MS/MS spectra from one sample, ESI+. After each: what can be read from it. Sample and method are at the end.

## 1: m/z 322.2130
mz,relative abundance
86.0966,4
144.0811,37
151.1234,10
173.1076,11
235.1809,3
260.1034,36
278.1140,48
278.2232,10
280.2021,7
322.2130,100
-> Best ion formula, uncertain: C17H28N3O3+. A better scan would help confirm this. tR 102 s.

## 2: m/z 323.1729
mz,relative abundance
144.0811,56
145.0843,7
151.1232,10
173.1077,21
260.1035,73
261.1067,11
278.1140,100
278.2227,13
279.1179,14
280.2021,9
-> Neutral losses: C2H7N to 278.1140. Fragments with one fitting formula: 173.1077 C11H13N2+, 151.1232 C9H15N2+, 144.0811 C10H10N+. No formula scored well. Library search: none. tR 103 s.

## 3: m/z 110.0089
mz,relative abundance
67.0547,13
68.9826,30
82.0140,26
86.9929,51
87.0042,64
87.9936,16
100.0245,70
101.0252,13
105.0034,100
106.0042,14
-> Likely magnesium adduct ion: MgC3H4NO2+. Confidence 0.79. tR 104 s.

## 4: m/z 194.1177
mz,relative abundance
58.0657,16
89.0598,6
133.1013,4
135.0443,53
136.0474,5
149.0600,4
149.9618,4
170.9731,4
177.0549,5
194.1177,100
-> Best ion formula, uncertain: C11H16NO2+. Confidence 0.66. tR 104 s.
Peak assignments: 58.0657 C3H8N+; 133.1013 C10H13+; 135.0443 C8H7O2+; 149.0600 C9H9O2+; 194.1177 C11H16NO2+ precursor
Ranked candidates for C11H16NO2 [M]+: (3-carboxyphenyl)methyl-trimethylazanium, C[N+](C)(C)Cc1cccc(C(=O)O)c1, p=0.36; (4-carboxyphenyl)methyl-trimethylazanium, C[N+](C)(C)Cc1ccc(C(=O)O)cc1, p=0.05; none of these, p=0.59

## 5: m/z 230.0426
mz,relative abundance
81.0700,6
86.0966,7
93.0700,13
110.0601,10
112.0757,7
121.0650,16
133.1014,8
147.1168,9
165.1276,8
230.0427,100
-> Ion formula C10H9NNaO4+; adduct and structure open. Another ion of the same compound would help confirm this. tR 104 s.

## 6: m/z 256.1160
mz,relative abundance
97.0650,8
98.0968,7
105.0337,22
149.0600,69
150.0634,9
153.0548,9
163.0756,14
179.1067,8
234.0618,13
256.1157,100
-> Best ion formula, uncertain: C10H19NNaO5+. Another ion of the same compound would help confirm this. Confidence 0.85. tR 106 s.
Peak assignments: 97.0650 C6H9O+; 98.0968 C6H12N+; 105.0337 C7H5O+; 149.0600 C9H9O2+; 153.0548 C8H9O3+; 163.0756 C10H11O2+; 256.1157 C10H19NNaO5+ precursor

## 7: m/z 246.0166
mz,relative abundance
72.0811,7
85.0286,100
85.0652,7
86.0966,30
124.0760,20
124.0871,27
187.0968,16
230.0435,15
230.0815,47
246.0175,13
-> Best ion formula, uncertain: C10H9KNO4+. Another ion of the same compound would help confirm this. tR 107 s.

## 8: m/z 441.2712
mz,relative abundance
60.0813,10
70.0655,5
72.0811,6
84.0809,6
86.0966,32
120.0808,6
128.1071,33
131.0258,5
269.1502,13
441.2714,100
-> Best ion formula, uncertain: C21H37N4O6+. Another ion of the same compound would help confirm this. Confidence 0.58. tR 107 s.
Peak assignments: 60.0813 C3H10N+; 70.0655 C4H8N+; 72.0811 C4H10N+; 84.0809 C5H10N+; 86.0966 C5H12N+; 120.0808 C8H10N+; 128.1071 C7H14NO+; 269.1502 C13H21N2O4+; 441.2714 C21H37N4O6+ precursor

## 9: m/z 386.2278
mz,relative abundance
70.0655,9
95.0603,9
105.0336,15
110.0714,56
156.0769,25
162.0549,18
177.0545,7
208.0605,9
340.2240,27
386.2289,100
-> Best ion formula, uncertain: C18H32N3O6+. Confidence 0.51. tR 107 s.
Peak assignments: 70.0655 C4H8N+; 95.0603 C5H7N2+; 105.0336 C7H5O+; 110.0714 C5H8N3+; 156.0769 C6H10N3O2+; 162.0549 C9H8NO2+; 177.0545 C10H9O3+; 208.0605 C10H10NO4+; 340.2240 C17H30N3O4+; 386.2289 C18H32N3O6+ precursor

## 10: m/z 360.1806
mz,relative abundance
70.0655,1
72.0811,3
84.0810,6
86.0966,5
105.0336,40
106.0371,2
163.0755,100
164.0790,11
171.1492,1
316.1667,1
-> Tentatively Di(propylene glycol) dibenzoate, CC(COCC(C)OC(=O)c1ccccc1)OC(=O)c1ccccc1 (C20H22O5, [M+NH4]+). Likely class: Benzene and substituted derivatives. Confidence 0.62. tR 108 s.
Peak assignments: 105.0336 C7H5O+; 163.0755 C10H11O2+
Ranked candidates for C20H22O5 [M+NH4]+: Di(propylene glycol) dibenzoate, CC(COCC(C)OC(=O)c1ccccc1)OC(=O)c1ccccc1, p=0.62; 2-(2-benzoyloxypropoxy)propyl benzoate, CC(COC(=O)c1ccccc1)OCC(C)OC(=O)c1ccccc1, p=0.14; 2-(1-benzoyloxypropan-2-yloxy)propyl benzoate, CC(COC(=O)c1ccccc1)OC(C)COC(=O)c1ccccc1, p=0.06; 3-(3-benzoyloxypropoxy)propyl benzoate, O=C(OCCCOCCCOC(=O)c1ccccc1)c1ccccc1, p=0.04; none of these, p=0.14

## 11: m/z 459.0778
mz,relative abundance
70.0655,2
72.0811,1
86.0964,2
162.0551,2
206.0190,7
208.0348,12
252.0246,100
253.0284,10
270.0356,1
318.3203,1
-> Candidate ion formulas, none certain: C22H20ClN2O5S+, score 0.26. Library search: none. tR 108 s.

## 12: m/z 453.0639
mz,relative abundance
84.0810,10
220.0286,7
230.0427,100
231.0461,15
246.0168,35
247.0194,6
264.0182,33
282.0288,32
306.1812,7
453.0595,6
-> Fragments with one fitting formula: 84.0810 C5H10N+. Candidate ion formulas, none certain: C22H12F3N4O2S+, score 0.14. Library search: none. tR 108 s.

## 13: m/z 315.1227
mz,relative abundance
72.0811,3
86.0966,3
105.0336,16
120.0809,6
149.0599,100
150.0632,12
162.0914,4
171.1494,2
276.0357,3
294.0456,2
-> Likely formula C18H18O5 ([M+H]+, ion C18H19O5+). A better scan would help confirm this. Confidence 0.75. tR 109 s.
Peak assignments: 105.0336 C7H5O+; 149.0599 C9H9O2+
Ranked candidates for C18H18O5 [M+H]+: Diethylene glycol dibenzoate, O=C(OCCOCCOC(=O)c1ccccc1)c1ccccc1, p=0.31; none of these, p=0.69

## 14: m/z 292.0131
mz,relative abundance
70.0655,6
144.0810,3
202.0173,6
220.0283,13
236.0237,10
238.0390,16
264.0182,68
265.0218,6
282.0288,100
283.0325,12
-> Reads as metal adduct ion. Confidence 0.54. tR 110 s.

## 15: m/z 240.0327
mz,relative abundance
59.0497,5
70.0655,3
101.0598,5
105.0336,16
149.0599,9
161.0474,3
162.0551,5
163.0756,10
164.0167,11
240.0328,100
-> Fragments with one fitting formula: 70.0655 C4H8N+, 59.0497 C3H7O+. Often a marker: 70.0655 (proline immonium); isomers are possible. No formula scored well. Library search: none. tR 110 s.

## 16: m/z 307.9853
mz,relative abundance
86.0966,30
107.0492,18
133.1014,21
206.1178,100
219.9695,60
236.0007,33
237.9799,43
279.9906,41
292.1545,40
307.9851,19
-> Reads as metal adduct ion. Confidence 0.55. tR 111 s.

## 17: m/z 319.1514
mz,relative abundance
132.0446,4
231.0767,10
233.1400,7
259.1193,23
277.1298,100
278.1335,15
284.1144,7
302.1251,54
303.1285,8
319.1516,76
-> Best ion formula, uncertain: C14H19N6O3+. Confidence 0.77. tR 114 s.
Peak assignments: 231.0767 C12H11N2O3+; 233.1400 C12H17N4O+; 259.1193 C13H15N4O2+; 277.1298 C13H17N4O3+; 284.1144 C14H14N5O2+; 302.1251 C14H16N5O3+; 319.1516 C14H19N6O3+ precursor

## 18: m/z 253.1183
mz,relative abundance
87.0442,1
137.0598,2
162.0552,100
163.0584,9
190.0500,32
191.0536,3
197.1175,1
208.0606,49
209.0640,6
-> Likely formula C12H13NO4 ([M+NH4]+, ion C12H17N2O4+). Confidence 0.85. tR 114 s.
Peak assignments: 162.0552 C9H8NO2+; 190.0500 C10H8NO3+; 208.0606 C10H10NO4+

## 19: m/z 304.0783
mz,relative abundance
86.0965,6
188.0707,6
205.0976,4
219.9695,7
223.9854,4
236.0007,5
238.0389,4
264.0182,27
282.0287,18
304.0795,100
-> Fragments with one fitting formula: 86.0965 C5H12N+. Often a marker: 86.0965 (leucine or isoleucine immonium); isomers are possible. No formula scored well. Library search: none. tR 115 s.

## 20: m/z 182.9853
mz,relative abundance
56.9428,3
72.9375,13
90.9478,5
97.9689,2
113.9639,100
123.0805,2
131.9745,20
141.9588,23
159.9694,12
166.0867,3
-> Reads as inorganic or metal-containing ion. Confidence 0.80. tR 115 s.

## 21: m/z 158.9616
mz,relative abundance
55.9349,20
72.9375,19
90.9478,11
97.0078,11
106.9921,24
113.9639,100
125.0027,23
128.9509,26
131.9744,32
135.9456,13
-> Reads as inorganic or metal-containing ion. Confidence 0.80. tR 117 s.

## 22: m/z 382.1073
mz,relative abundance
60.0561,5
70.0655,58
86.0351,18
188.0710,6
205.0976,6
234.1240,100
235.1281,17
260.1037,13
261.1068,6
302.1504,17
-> Likely formula C16H19N3O6S ([M+H]+, ion C16H20N3O6S+). Likely class: Carboxylic acids and derivatives. Confidence 0.71. tR 117 s.
Peak assignments: 70.0655 C4H8N+; 188.0710 C11H10NO2+; 205.0976 C11H13N2O2+; 234.1240 C12H16N3O2+; 260.1037 C13H14N3O3+; 302.1504 C16H20N3O3+
Ranked candidates for C16H19N3O6S [M+H]+: O=C(O)C(Cc1cn(S(=O)(=O)O)c2ccccc12)NC(=O)C1CCCN1 (in silico), p=0.13; none of these, p=0.87

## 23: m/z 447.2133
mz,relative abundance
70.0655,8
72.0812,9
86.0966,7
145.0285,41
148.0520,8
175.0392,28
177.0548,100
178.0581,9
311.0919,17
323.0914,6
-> Fragments with one fitting formula: 86.0966 C5H12N+, 72.0812 C4H10N+, 70.0655 C4H8N+. Candidate ion formulas, none certain: C23H31N2O7+, score 0.46. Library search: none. tR 118 s.

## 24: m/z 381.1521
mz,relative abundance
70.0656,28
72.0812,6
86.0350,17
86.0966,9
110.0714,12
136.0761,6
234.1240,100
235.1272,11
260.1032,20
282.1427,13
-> Fragments with one fitting formula: 136.0761 C8H10NO+, 110.0714 C5H8N3+, 86.0966 C5H12N+, 72.0812 C4H10N+, 70.0656 C4H8N+. Often a marker: 70.0656 (proline immonium); isomers are possible. Candidate ion formulas, none certain: C15H21N6O6+, score 0.41. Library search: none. tR 119 s.

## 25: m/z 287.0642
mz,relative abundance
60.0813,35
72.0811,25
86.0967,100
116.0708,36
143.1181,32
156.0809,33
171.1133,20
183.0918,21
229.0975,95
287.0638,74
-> Best ion formula, uncertain: C12H12N2NaO5+. Another ion of the same compound would help confirm this. tR 119 s.

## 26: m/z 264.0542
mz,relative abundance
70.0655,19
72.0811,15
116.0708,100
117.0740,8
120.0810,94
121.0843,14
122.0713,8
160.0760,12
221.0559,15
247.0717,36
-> Best ion formula, uncertain: C9H14NO6S+. Another ion of the same compound would help confirm this. Confidence 0.61. tR 120 s.

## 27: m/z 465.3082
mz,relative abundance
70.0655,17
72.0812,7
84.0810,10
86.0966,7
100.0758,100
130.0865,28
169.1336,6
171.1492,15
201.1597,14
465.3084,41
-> Likely formula C24H40N4O5 ([M+H]+, ion C24H41N4O5+). Confidence 0.73. tR 120 s.
Peak assignments: 70.0655 C4H8N+; 72.0812 C4H10N+; 84.0810 C5H10N+; 86.0966 C5H12N+; 100.0758 C5H10NO+; 130.0865 C6H12NO2+; 169.1336 C9H17N2O+; 171.1492 C9H19N2O+; 201.1597 C10H21N2O2+; 465.3084 C24H41N4O5+ precursor
Ranked candidates for C24H40N4O5 [M+H]+: CC(=O)NCCCNCCCCN(CCCNC(=O)C(C)O)C(=O)CCc1ccc(O)cc1 (in silico), p=0.11; none of these, p=0.89

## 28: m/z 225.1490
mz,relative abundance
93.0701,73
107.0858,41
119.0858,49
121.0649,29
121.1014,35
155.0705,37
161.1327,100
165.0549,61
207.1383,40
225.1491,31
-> Likely formula C13H20O3 ([M+H]+, ion C13H21O3+). Confidence 0.84. tR 120 s.
Peak assignments: 93.0701 C7H9+; 107.0858 C8H11+; 119.0858 C9H11+; 121.0649 C8H9O+; 121.1014 C9H13+; 155.0705 C8H11O3+; 161.1327 C12H17+; 207.1383 C13H19O2+; 225.1491 C13H21O3+ precursor

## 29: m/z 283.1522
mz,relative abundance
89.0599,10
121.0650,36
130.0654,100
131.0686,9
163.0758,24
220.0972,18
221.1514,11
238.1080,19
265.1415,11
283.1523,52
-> Best ion formula, uncertain: C13H24NaO5+. A better scan would help confirm this. tR 120 s.

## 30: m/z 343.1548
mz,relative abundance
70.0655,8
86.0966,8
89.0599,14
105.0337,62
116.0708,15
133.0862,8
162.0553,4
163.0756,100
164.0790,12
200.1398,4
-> Likely Di(propylene glycol) dibenzoate, CC(COCC(C)OC(=O)c1ccccc1)OC(=O)c1ccccc1 or a close isomer (C20H22O5, [M+H]+). A better scan would help confirm this. Confidence 0.84. tR 122 s.
Peak assignments: 105.0337 C7H5O+; 163.0756 C10H11O2+
Ranked candidates for C20H22O5 [M+H]+: Di(propylene glycol) dibenzoate, CC(COCC(C)OC(=O)c1ccccc1)OC(=O)c1ccccc1, p=0.43; 2-(2-benzoyloxypropoxy)propyl benzoate, CC(COC(=O)c1ccccc1)OCC(C)OC(=O)c1ccccc1, p=0.14; 3-(3-benzoyloxypropoxy)propyl benzoate, O=C(OCCCOCCCOC(=O)c1ccccc1)c1ccccc1, p=0.07; 2-(1-benzoyloxypropan-2-yloxy)propyl benzoate, CC(COC(=O)c1ccccc1)OC(C)COC(=O)c1ccccc1, p=0.04; none of these, p=0.32

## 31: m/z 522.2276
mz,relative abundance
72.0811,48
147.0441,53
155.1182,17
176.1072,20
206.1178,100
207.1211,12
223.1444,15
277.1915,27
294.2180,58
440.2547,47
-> Fragments with one fitting formula: 155.1182 C8H15N2O+, 72.0811 C4H10N+. Candidate ion formulas, none certain: C25H36N3O7S+, score 0.41. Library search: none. tR 122 s.

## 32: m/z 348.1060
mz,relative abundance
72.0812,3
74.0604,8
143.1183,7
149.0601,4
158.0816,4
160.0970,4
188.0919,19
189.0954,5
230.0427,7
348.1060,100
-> Fragments with one fitting formula: 160.0970 C7H14NO3+, 158.0816 C7H12NO3+, 143.1183 C7H15N2O+, 74.0604 C3H8NO+, 72.0812 C4H10N+. No formula scored well. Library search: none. tR 122 s.

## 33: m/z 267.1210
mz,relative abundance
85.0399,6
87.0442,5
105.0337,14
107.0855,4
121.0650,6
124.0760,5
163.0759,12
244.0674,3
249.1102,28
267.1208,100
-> Best ion formula, uncertain: C12H20NaO5+. Another ion of the same compound would help confirm this. Confidence 0.59. tR 124 s.
Peak assignments: 87.0442 C4H7O2+; 105.0337 C7H5O+; 107.0855 C8H11+; 121.0650 C8H9O+; 163.0759 C10H11O2+; 249.1102 C12H18NaO4+; 267.1208 C12H20NaO5+ precursor

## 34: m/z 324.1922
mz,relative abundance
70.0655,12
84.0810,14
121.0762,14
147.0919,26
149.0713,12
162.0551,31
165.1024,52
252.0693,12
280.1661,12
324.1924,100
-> Best ion formula, uncertain: C16H26N3O4+. Confidence 0.55. tR 125 s.
Peak assignments: 70.0655 C4H8N+; 84.0810 C5H10N+; 121.0762 C7H9N2+; 147.0919 C9H11N2+; 149.0713 C8H9N2O+; 162.0551 C9H8NO2+; 165.1024 C9H13N2O+; 280.1661 C14H22N3O3+; 324.1924 C16H26N3O4+ precursor

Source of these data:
Organism or sample type: Mus musculus
Acquired on: Q Exactive
Run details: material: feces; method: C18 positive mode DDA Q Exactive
Data set: Maternal Infant Mouse Antibiotics
